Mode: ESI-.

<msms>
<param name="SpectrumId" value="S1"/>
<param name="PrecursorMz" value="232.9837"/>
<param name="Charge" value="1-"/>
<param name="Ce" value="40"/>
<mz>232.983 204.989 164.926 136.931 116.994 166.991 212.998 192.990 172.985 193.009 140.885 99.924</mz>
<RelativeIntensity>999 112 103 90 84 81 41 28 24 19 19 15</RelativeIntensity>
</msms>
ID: Ion formula probably C7F7O-. Retention time: 7.0 min.

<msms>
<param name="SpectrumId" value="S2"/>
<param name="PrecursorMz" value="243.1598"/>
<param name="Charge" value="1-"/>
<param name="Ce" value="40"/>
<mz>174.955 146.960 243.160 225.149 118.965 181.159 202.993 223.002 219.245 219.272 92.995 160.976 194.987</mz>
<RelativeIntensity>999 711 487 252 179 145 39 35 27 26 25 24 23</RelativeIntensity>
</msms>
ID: [M-H]- of C13H24O4; probably Brassylic acid, O=C(O)CCCCCCCCCCCC(=O)O or a near isomer. Some main peaks are unassigned, so the spectrum may be mixed. The spectrum may be mixed. Retention time: 6.7 min.

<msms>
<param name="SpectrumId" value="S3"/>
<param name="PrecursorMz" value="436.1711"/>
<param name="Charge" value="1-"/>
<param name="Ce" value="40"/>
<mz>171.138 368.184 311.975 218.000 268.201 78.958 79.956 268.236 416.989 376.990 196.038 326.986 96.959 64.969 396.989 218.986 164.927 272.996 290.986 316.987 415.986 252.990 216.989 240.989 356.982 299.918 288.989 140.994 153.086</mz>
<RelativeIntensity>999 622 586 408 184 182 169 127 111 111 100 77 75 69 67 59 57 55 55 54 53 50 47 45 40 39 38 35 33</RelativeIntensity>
<assignment>"C10H19O2-" "C15H31NO7P-" "" "" "" "O3P-" "" "" "" "" "" "" "" "" "" "" "" "" "" "" "" "" "" "" "" "" "" "" ""</assignment>
</msms>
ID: Probably LPE 10:0, C15H32NO7P, as [M-H+HCOONa]-. Another ion of the same compound would help confirm this. The spectrum may be mixed. Retention time: 6.9 min.

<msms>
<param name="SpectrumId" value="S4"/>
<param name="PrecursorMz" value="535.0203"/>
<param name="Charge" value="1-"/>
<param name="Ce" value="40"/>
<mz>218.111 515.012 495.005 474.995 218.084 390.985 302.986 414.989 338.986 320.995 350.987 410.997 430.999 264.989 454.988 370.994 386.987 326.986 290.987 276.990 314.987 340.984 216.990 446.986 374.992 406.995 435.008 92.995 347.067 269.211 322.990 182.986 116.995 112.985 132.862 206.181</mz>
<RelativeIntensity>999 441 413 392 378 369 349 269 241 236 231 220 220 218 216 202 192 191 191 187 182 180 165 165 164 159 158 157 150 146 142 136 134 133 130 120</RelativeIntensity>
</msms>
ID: Neutral losses: HF to 515.012, C2H4O2 to 474.995. The spectrum may be mixed. Retention time: 6.7 min.

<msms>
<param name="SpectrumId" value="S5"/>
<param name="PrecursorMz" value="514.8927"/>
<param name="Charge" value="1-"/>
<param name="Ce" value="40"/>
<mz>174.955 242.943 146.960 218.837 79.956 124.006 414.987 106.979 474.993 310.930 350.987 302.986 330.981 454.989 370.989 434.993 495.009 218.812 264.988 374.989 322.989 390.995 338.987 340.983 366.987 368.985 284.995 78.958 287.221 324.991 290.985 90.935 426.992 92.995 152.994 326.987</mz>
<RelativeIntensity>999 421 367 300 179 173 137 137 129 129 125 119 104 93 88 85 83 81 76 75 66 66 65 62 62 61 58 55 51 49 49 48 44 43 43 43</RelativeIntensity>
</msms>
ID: Reads as inorganic or metal-containing ion. This scan alone may not settle the call. The spectrum may be mixed. Retention time: 6.7 min.

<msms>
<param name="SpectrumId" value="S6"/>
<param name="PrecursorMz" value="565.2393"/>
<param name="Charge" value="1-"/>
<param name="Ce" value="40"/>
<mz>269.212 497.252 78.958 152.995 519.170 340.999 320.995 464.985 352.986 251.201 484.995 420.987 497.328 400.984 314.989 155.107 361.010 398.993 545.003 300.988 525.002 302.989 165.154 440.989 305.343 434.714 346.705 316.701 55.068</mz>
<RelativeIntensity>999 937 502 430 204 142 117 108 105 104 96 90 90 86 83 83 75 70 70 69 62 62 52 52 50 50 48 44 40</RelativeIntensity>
<assignment>"C16H29O3-" "" "O3P-" "" "" "" "C8H11NaO10P-" "" "C8H11NaO12P-" "C16H27O2-" "" "" "" "" "" "C9H15O2-" "" "" "" "" "" "" "" "" "" "" "" "" ""</assignment>
</msms>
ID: Ion formula probably C23H43NaO12P-. Another ion of the same compound would help confirm this. The spectrum may be mixed. Retention time: 7.0 min.

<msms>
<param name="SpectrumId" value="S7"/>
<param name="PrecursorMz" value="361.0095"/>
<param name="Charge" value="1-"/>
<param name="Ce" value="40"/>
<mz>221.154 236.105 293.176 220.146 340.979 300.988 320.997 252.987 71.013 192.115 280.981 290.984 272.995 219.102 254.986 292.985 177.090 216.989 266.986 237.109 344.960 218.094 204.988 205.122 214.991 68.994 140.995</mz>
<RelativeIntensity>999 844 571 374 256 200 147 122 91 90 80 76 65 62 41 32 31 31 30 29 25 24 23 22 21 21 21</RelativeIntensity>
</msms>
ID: No confident match or formula. The spectrum may be mixed. Retention time: 6.7 min.

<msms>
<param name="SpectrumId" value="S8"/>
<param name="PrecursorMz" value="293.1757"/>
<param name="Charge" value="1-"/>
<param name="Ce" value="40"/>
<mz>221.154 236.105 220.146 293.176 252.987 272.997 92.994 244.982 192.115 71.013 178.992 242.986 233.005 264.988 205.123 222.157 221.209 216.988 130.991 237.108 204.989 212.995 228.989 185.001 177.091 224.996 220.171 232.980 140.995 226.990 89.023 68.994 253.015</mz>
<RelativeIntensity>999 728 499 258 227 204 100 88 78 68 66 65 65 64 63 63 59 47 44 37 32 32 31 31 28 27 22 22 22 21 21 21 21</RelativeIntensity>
<assignment>"C14H21O2-" "" "" "C17H25O4- precursor" "" "" "" "" "" "C3H3O2-" "" "" "" "" "C13H17O2-" "" "" "" "" "" "" "" "" "" "" "" "" "" "" "" "" "" ""</assignment>
</msms>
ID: The ion is C17H25O4-. Class: Prenol lipids. Retention time: 6.7 min.
Possible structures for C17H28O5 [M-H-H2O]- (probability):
  24% Arteether, CCOC1OC2OC3(C)CCC4C(C)CCC(C1C)C24OO3
  76% other

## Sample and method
Organism: Edwardsiella tarda
Instrument: Agilent 6470A
Sample metadata: treatment: exogenous L-arginine; strain: ATCC 15947; medium: M9 minimal medium; time: 5 h; material: Bacterial cells; sample source: Wild-type
Data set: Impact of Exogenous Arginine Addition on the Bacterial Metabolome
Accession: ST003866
